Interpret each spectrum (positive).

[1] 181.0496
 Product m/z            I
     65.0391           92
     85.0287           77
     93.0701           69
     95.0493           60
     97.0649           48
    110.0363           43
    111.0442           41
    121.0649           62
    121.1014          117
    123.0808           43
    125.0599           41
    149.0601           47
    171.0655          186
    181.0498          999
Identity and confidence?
[M+H-H2O]+ of C9H10O5; best candidate, uncertain: Syringic acid, COc1cc(C(=O)O)cc(OC)c1O. (p = 0.55). RT = 3.0 min.
Fragment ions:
m/z 65.0391 C5H5+
m/z 85.0287 C4H5O2+ (loss of C5H4O2)
m/z 93.0701 C7H9+ (loss of C2O4)
m/z 95.0493 C6H7O+ (loss of C3H2O3)
m/z 97.0649 C6H9O+ (loss of C3O3)
m/z 110.0363 C6H6O2+•
m/z 111.0442 C6H7O2+ (loss of C3H2O2)
m/z 125.0599 C7H9O2+ (loss of C2O2)
m/z 181.0498 precursor
Ranked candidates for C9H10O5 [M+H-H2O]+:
0.55 Syringic acid, COc1cc(C(=O)O)cc(OC)c1O
0.05 3-Hydroxy-4,5-dimethoxybenzoic acid, COc1cc(C(=O)O)cc(O)c1OC
0.40 not listed

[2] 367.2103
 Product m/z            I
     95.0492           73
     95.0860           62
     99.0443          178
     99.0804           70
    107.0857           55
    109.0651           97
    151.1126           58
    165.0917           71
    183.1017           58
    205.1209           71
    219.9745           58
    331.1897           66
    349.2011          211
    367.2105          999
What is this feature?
Tentative composition C18H32NaO6+. A better scan would help confirm this. (p = 0.73). RT = 3.1 min.
Fragment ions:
m/z 95.0492 C6H7O+
m/z 95.0860 C7H11+
m/z 99.0443 C5H7O2+
m/z 99.0804 C6H11O+
m/z 107.0857 C8H11+
m/z 109.0651 C7H9O+
m/z 151.1126 C10H15O+
m/z 165.0917 C10H13O2+
m/z 183.1017 C10H15O3+
m/z 205.1209 C11H18NaO2+
m/z 367.2105 precursor

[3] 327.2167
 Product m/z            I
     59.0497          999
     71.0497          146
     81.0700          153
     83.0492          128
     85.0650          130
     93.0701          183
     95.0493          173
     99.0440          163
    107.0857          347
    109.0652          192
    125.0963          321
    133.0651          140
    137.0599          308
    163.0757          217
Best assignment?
Likely formula C18H30O5 ([M+H]+, ion C18H31O5+). (p = 0.83). RT = 3.1 min.
Fragment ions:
m/z 59.0497 C3H7O+
m/z 71.0497 C4H7O+
m/z 81.0700 C6H9+
m/z 83.0492 C5H7O+
m/z 85.0650 C5H9O+
m/z 93.0701 C7H9+
m/z 95.0493 C6H7O+
m/z 99.0440 C5H7O2+
m/z 107.0857 C8H11+
m/z 109.0652 C7H9O+
m/z 125.0963 C8H13O+
m/z 133.0651 C9H9O+
m/z 137.0599 C8H9O2+
m/z 163.0757 C10H11O2+

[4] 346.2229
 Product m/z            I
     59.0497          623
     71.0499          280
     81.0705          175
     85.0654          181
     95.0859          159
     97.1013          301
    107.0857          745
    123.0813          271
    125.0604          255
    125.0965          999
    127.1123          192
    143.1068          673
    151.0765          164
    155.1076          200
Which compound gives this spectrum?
Likely formula C17H28O6 ([M+NH4]+, ion C17H32NO6+). (p = 0.83). RT = 3.2 min.
Fragment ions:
m/z 59.0497 C3H7O+
m/z 71.0499 C4H7O+
m/z 81.0705 C6H9+
m/z 85.0654 C5H9O+
m/z 95.0859 C7H11+
m/z 97.1013 C7H13+
m/z 107.0857 C8H11+
m/z 123.0813 C8H11O+
m/z 125.0604 C7H9O2+
m/z 125.0965 C8H13O+
m/z 127.1123 C8H15O+
m/z 143.1068 C8H15O2+
m/z 151.0765 C9H11O2+
m/z 155.1076 C9H15O2+

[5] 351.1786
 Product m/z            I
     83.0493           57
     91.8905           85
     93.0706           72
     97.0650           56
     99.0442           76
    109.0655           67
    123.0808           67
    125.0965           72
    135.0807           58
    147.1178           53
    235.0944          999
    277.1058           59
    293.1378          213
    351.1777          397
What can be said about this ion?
Likely formula C17H28O6 ([M+Na]+, ion C17H28NaO6+). A better scan would help confirm this. (p = 0.83). RT = 3.2 min.
Fragment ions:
m/z 83.0493 C5H7O+
m/z 93.0706 C7H9+
m/z 97.0650 C6H9O+
m/z 99.0442 C5H7O2+
m/z 109.0655 C7H9O+
m/z 123.0808 C8H11O+
m/z 125.0965 C8H13O+
m/z 135.0807 C9H11O+
m/z 147.1178 C11H15+
m/z 235.0944 C11H16NaO4+
m/z 277.1058 C13H18NaO5+ (loss of C4H10O)
m/z 351.1777 precursor

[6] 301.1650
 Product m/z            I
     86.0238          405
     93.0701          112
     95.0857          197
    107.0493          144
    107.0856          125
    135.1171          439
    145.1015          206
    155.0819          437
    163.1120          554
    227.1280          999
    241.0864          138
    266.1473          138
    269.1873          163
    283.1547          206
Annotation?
Likely formula C15H24O6 ([M+H]+, ion C15H25O6+). (p = 0.74). RT = 3.3 min.
Fragment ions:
m/z 93.0701 C7H9+
m/z 95.0857 C7H11+
m/z 107.0493 C7H7O+
m/z 107.0856 C8H11+
m/z 135.1171 C10H15+
m/z 145.1015 C11H13+
m/z 163.1120 C11H15O+
m/z 227.1280 C12H19O4+ (loss of C3H6O2)
m/z 283.1547 C15H23O5+ (loss of H2O)

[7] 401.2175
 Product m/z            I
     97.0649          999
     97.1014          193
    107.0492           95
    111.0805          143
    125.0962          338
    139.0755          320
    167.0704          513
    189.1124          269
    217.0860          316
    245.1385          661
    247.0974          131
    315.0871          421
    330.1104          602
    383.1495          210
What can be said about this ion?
Tentative composition C20H33O8+. The call may need more than this one scan. (p = 0.66). RT = 3.4 min.
Fragment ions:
m/z 97.0649 C6H9O+
m/z 97.1014 C7H13+
m/z 107.0492 C7H7O+
m/z 111.0805 C7H11O+
m/z 125.0962 C8H13O+
m/z 139.0755 C8H11O2+
m/z 167.0704 C9H11O3+
m/z 189.1124 C9H17O4+
m/z 217.0860 C13H13O3+
m/z 245.1385 C12H21O5+

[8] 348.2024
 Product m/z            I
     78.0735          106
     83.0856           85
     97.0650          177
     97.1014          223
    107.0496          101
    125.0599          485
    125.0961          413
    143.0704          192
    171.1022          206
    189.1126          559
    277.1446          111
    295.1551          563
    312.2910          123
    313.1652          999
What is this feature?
Tentative composition C16H30NO7+. RT = 3.4 min.
Fragment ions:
m/z 83.0856 C6H11+
m/z 97.0650 C6H9O+
m/z 97.1014 C7H13+
m/z 107.0496 C7H7O+
m/z 125.0599 C7H9O2+
m/z 125.0961 C8H13O+
m/z 143.0704 C7H11O3+
m/z 171.1022 C9H15O3+
m/z 189.1126 C9H17O4+
m/z 277.1446 C16H21O4+ (loss of H9NO3)
m/z 295.1551 C16H23O5+ (loss of 2 H2O + NH3)
m/z 313.1652 C16H25O6+ (loss of H2O + NH3)

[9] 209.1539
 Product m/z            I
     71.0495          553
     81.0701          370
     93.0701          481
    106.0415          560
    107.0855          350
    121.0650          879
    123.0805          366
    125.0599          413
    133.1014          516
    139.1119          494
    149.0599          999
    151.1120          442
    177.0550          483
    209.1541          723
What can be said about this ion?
Likely formula C13H20O2 ([M+H]+, ion C13H21O2+). (p = 0.92). RT = 3.4 min.
Fragment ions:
m/z 71.0495 C4H7O+
m/z 81.0701 C6H9+
m/z 93.0701 C7H9+
m/z 106.0415 C7H6O+•
m/z 107.0855 C8H11+
m/z 121.0650 C8H9O+ (loss of C5H12O)
m/z 123.0805 C8H11O+ (loss of C5H10O)
m/z 125.0599 C7H9O2+ (loss of C6H12)
m/z 133.1014 C10H13+ (loss of C3H8O2)
m/z 139.1119 C9H15O+ (loss of C4H6O)
m/z 151.1120 C10H15O+ (loss of C3H6O)
m/z 209.1541 precursor

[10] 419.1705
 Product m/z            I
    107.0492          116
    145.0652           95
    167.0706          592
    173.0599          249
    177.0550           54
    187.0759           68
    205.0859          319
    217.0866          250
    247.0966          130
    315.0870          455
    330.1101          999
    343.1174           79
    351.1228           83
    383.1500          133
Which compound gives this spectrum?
[M+H]+ of C22H26O8; best candidate, uncertain: syringaresinol, COc1cc(C2OCC3C(c4cc(OC)c(O)c(OC)c4)OCC23)cc(OC)c1O. (p = 0.56). RT = 3.4 min.
Fragment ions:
m/z 107.0492 C7H7O+
m/z 145.0652 C10H9O+
m/z 167.0706 C9H11O3+
m/z 173.0599 C11H9O2+
m/z 177.0550 C10H9O3+
m/z 187.0759 C12H11O2+
m/z 205.0859 C12H13O3+
m/z 217.0866 C13H13O3+
m/z 247.0966 C14H15O4+
m/z 315.0870 C17H15O6+
m/z 330.1101 C18H18O6+•
m/z 343.1174 C19H19O6+ (loss of C3H8O2)
m/z 351.1228 C21H19O5+ (loss of CH8O3)
m/z 383.1500 C22H23O6+ (loss of 2 H2O)
Ranked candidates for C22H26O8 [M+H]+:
0.56 syringaresinol, COc1cc(C2OCC3C(c4cc(OC)c(O)c(OC)c4)OCC23)cc(OC)c1O
0.44 not listed

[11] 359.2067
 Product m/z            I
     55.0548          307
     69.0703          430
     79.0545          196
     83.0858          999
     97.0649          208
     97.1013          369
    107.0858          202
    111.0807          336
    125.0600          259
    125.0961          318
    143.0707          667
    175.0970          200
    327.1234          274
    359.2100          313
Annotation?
Likely formula C18H30O7 ([M+H]+, ion C18H31O7+). (p = 0.82). RT = 3.4 min.
Fragment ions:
m/z 55.0548 C4H7+
m/z 69.0703 C5H9+
m/z 79.0545 C6H7+
m/z 83.0858 C6H11+
m/z 97.0649 C6H9O+
m/z 97.1013 C7H13+
m/z 107.0858 C8H11+
m/z 111.0807 C7H11O+
m/z 125.0600 C7H9O2+
m/z 125.0961 C8H13O+
m/z 143.0707 C7H11O3+
m/z 175.0970 C8H15O4+
m/z 359.2100 precursor
Ranked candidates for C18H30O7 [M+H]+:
0.13 9-[(8-carboxyoctanoyl)oxy]-9-oxononanoic acid, O=C(O)CCCCCCCC(=O)OC(=O)CCCCCCCC(=O)O
0.87 not listed

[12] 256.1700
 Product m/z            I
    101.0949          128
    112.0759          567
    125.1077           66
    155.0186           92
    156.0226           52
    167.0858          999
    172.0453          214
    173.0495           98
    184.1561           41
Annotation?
Ion formula C17H22NO+; adduct and structure open. Likely class: Benzene and substituted derivatives. A better scan would help confirm this. (p = 0.98). RT = 3.4 min.
Fragment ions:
m/z 112.0759 C6H10NO+
m/z 167.0858 C13H11+ (loss of C4H11NO)

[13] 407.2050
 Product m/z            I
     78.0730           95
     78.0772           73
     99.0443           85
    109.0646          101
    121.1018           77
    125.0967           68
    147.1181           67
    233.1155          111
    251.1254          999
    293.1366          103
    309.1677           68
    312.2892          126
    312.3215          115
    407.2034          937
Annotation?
Tentative composition C20H32NaO7+. A better scan would help confirm this. (p = 0.70). RT = 3.4 min.
Fragment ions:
m/z 99.0443 C5H7O2+
m/z 109.0646 C7H9O+
m/z 121.1018 C9H13+
m/z 125.0967 C8H13O+
m/z 233.1155 C12H18NaO3+
m/z 251.1254 C12H20NaO4+
m/z 293.1366 C14H22NaO5+
m/z 309.1677 C15H26NaO5+ (loss of C5H6O2)
m/z 407.2034 precursor

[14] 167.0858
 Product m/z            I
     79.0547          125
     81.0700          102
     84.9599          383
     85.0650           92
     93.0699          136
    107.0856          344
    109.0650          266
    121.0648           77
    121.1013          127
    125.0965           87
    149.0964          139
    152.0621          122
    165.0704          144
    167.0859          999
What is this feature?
Tentative composition C13H11+. RT = 3.5 min

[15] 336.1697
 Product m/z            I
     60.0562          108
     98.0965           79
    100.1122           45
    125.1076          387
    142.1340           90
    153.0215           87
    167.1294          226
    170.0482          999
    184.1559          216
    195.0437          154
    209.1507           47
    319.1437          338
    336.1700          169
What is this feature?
Mass differences fit NH3 to 319.1437. Small ions: 167.1294 C8H15N4+, 142.1340 C7H16N3+, 125.1076 C7H13N2+, 98.0965 C6H12N+. Formula: undetermined. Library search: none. RT = 3.5 min

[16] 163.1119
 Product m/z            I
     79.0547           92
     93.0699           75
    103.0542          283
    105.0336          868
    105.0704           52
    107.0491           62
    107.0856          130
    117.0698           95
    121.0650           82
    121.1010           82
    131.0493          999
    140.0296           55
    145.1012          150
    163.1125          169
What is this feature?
Ion formula C11H15O+; adduct and structure open. (p = 1.00). RT = 3.5 min.
Fragment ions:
m/z 79.0547 C6H7+ (loss of C5H8O)
m/z 93.0699 C7H9+ (loss of C4H6O)
m/z 103.0542 C8H7+ (loss of C3H8O)
m/z 105.0336 C7H5O+ (loss of C4H10)
m/z 105.0704 C8H9+ (loss of C3H6O)
m/z 107.0491 C7H7O+ (loss of C4H8)
m/z 107.0856 C8H11+ (loss of C3H4O)
m/z 117.0698 C9H9+ (loss of C2H6O)
m/z 121.0650 C8H9O+ (loss of C3H6)
m/z 121.1010 C9H13+ (loss of C2H2O)
m/z 145.1012 C11H13+ (loss of H2O)
m/z 163.1125 precursor
Ranked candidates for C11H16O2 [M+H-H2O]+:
0.04 Dihydroactinidiolide, CC1(C)CCCC2(C)OC(=O)C=C12
0.04 3-hydroxy-3,7-dimethyl-2,3a,4,7a-tetrahydro-1H-inden-5-one, CC1=CC(=O)CC2C1CCC2(C)O
0.03 CCC(O)C=CC=CC=CC(C)=O (in silico)
0.89 not listed

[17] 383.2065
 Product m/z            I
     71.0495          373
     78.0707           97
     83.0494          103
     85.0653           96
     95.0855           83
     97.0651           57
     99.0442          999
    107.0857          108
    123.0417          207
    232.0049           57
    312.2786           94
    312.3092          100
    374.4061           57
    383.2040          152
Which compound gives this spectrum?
Formula candidates: C20H31O7+ (55% of fragment height). Top candidate: [M+H]+ of C20H30O7. If C20H31O7+: assigned ions: 107.0857 C8H11+, 99.0442 C5H7O2+, 97.0651 C6H9O+, 95.0855 C7H11+, 85.0653 C5H9O+, 83.0494 C5H7O+, 71.0495 C4H7O+. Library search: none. RT = 3.6 min

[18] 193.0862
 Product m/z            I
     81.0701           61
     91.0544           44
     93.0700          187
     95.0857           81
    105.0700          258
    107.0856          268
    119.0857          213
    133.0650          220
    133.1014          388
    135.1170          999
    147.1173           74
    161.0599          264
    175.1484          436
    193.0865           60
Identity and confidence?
Ion formula C11H13O3+; adduct and structure open. (p = 1.00). RT = 3.6 min.
Fragment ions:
m/z 81.0701 C6H9+
m/z 91.0544 C7H7+
m/z 93.0700 C7H9+
m/z 95.0857 C7H11+ (loss of C4H2O3)
m/z 105.0700 C8H9+ (loss of C3H4O3)
m/z 107.0856 C8H11+ (loss of C3H2O3)
m/z 119.0857 C9H11+ (loss of C2H2O3)
m/z 133.0650 C9H9O+ (loss of C2H4O2)
m/z 161.0599 C10H9O2+ (loss of CH4O)
m/z 193.0865 precursor

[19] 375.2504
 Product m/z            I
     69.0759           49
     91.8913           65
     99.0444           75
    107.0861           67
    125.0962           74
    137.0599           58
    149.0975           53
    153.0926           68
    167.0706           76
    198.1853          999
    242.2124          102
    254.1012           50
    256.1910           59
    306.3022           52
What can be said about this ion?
Small ions: 167.0706 C9H11O3+, 137.0599 C8H9O2+, 125.0962 C8H13O+, 107.0861 C8H11+, 99.0444 C5H7O2+. Formula candidates: C18H35N2O6+ (64% of fragment height). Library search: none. RT = 3.6 min

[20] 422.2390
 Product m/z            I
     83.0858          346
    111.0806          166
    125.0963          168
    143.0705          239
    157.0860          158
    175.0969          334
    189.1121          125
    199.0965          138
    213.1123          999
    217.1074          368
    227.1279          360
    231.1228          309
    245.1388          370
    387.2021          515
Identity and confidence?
Tentative composition C19H36NO9+. RT = 3.6 min.
Fragment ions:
m/z 83.0858 C6H11+
m/z 111.0806 C7H11O+
m/z 125.0963 C8H13O+
m/z 143.0705 C7H11O3+
m/z 157.0860 C8H13O3+
m/z 175.0969 C8H15O4+
m/z 189.1121 C9H17O4+
m/z 199.0965 C10H15O4+
m/z 213.1123 C11H17O4+
m/z 217.1074 C10H17O5+
m/z 227.1279 C12H19O4+
m/z 231.1228 C11H19O5+
m/z 245.1388 C12H21O5+
m/z 387.2021 C19H31O8+ (loss of H2O + NH3)

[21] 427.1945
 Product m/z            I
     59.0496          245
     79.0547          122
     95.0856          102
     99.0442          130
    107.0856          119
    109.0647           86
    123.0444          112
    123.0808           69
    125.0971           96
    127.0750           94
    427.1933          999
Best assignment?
Tentative composition C19H32NaO9+. RT = 3.6 min.
Fragment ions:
m/z 59.0496 C3H7O+
m/z 79.0547 C6H7+
m/z 95.0856 C7H11+
m/z 99.0442 C5H7O2+
m/z 107.0856 C8H11+
m/z 109.0647 C7H9O+
m/z 123.0444 C7H7O2+
m/z 123.0808 C8H11O+
m/z 125.0971 C8H13O+
m/z 127.0750 C7H11O2+
m/z 427.1933 precursor

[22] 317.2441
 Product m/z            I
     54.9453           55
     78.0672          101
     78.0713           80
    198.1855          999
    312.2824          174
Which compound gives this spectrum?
Formula candidates: C16H33N2O4+ (44% of fragment height). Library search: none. RT = 3.6 min

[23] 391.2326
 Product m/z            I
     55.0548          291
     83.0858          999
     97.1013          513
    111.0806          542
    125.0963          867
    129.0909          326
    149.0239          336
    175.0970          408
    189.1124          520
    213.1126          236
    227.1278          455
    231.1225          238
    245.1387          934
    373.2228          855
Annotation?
Tentative composition C19H35O8+. RT = 3.7 min.
Fragment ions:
m/z 55.0548 C4H7+
m/z 83.0858 C6H11+
m/z 97.1013 C7H13+
m/z 111.0806 C7H11O+
m/z 125.0963 C8H13O+
m/z 129.0909 C7H13O2+
m/z 149.0239 C8H5O3+
m/z 175.0970 C8H15O4+
m/z 189.1124 C9H17O4+
m/z 213.1126 C11H17O4+
m/z 227.1278 C12H19O4+
m/z 231.1225 C11H19O5+
m/z 245.1387 C12H21O5+
m/z 373.2228 C19H33O7+ (loss of H2O)

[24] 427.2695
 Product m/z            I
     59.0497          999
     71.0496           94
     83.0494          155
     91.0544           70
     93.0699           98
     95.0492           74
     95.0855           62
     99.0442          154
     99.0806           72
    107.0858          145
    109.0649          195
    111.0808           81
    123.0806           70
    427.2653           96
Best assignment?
Formula candidates: C23H39O7+ (89% of fragment height). If C23H39O7+: fragments: 123.0806 C8H11O+, 111.0808 C7H11O+, 109.0649 C7H9O+, 107.0858 C8H11+, 99.0806 C6H11O+, 99.0442 C5H7O2+, 95.0855 C7H11+, 95.0492 C6H7O+, 93.0699 C7H9+, 91.0544 C7H7+, 83.0494 C5H7O+, 71.0496 C4H7O+, 59.0497 C3H7O+. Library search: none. RT = 3.7 min

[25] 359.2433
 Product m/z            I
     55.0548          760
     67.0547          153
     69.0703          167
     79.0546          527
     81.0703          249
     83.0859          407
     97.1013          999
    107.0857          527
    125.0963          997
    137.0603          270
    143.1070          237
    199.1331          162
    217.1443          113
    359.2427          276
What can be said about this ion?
Tentative composition C19H35O6+. This ion alone may not settle the call. (p = 0.80). RT = 3.7 min.
Fragment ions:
m/z 55.0548 C4H7+
m/z 67.0547 C5H7+
m/z 69.0703 C5H9+
m/z 79.0546 C6H7+
m/z 81.0703 C6H9+
m/z 83.0859 C6H11+
m/z 97.1013 C7H13+
m/z 107.0857 C8H11+
m/z 125.0963 C8H13O+
m/z 137.0603 C8H9O2+
m/z 143.1070 C8H15O2+
m/z 199.1331 C11H19O3+
m/z 217.1443 C11H21O4+
m/z 359.2427 precursor

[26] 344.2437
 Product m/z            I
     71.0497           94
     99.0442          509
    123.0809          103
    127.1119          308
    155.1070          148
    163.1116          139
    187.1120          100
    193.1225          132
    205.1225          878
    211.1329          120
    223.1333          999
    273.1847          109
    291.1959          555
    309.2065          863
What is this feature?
Likely formula C18H30O5 ([M+NH4]+, ion C18H34NO5+). (p = 0.91). RT = 3.7 min.
Fragment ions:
m/z 71.0497 C4H7O+
m/z 99.0442 C5H7O2+
m/z 123.0809 C8H11O+
m/z 127.1119 C8H15O+
m/z 155.1070 C9H15O2+
m/z 163.1116 C11H15O+
m/z 187.1120 C13H15O+
m/z 211.1329 C12H19O3+
m/z 273.1847 C18H25O2+ (loss of H9NO3)
m/z 291.1959 C18H27O3+ (loss of 2 H2O + NH3)
m/z 309.2065 C18H29O4+ (loss of H2O + NH3)

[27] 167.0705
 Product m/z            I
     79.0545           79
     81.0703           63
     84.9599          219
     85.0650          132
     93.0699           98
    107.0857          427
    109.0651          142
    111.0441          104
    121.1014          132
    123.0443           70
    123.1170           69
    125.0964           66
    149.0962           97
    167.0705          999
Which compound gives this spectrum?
Likely formula C9H10O3 ([M+H]+, ion C9H11O3+). (p = 0.81). RT = 3.7 min.
Fragment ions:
m/z 79.0545 C6H7+ (loss of C3H4O3)
m/z 81.0703 C6H9+ (loss of C3H2O3)
m/z 85.0650 C5H9O+ (loss of C4H2O2)
m/z 93.0699 C7H9+ (loss of C2H2O3)
m/z 109.0651 C7H9O+ (loss of C2H2O2)
m/z 111.0441 C6H7O2+ (loss of C3H4O)
m/z 123.0443 C7H7O2+ (loss of C2H4O)
m/z 167.0705 precursor

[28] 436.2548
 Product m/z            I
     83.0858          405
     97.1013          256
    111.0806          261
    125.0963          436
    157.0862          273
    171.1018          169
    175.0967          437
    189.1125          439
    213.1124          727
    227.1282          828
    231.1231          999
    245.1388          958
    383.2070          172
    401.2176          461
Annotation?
Tentative composition C20H38NO9+. RT = 3.8 min.
Fragment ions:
m/z 83.0858 C6H11+
m/z 97.1013 C7H13+
m/z 111.0806 C7H11O+
m/z 125.0963 C8H13O+
m/z 157.0862 C8H13O3+
m/z 171.1018 C9H15O3+
m/z 175.0967 C8H15O4+
m/z 189.1125 C9H17O4+
m/z 213.1124 C11H17O4+
m/z 227.1282 C12H19O4+
m/z 231.1231 C11H19O5+
m/z 245.1388 C12H21O5+
m/z 383.2070 C20H31O7+ (loss of 2 H2O + NH3)
m/z 401.2176 C20H33O8+ (loss of H2O + NH3)

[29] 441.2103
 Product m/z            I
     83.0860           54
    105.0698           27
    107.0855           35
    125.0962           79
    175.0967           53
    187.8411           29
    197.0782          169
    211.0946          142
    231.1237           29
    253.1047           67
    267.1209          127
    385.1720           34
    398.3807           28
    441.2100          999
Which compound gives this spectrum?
Tentative composition C20H34NaO9+. RT = 3.8 min.
Fragment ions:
m/z 83.0860 C6H11+
m/z 105.0698 C8H9+
m/z 107.0855 C8H11+
m/z 125.0962 C8H13O+
m/z 175.0967 C8H15O4+
m/z 197.0782 C8H14NaO4+
m/z 211.0946 C9H16NaO4+
m/z 231.1237 C11H19O5+
m/z 253.1047 C11H18NaO5+
m/z 267.1209 C12H20NaO5+
m/z 441.2100 precursor

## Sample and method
Species: Homo sapiens
Mass spectrometer: Q Exactive
Material: skin swab
Title: Pharm vs Control Skin study
MassIVE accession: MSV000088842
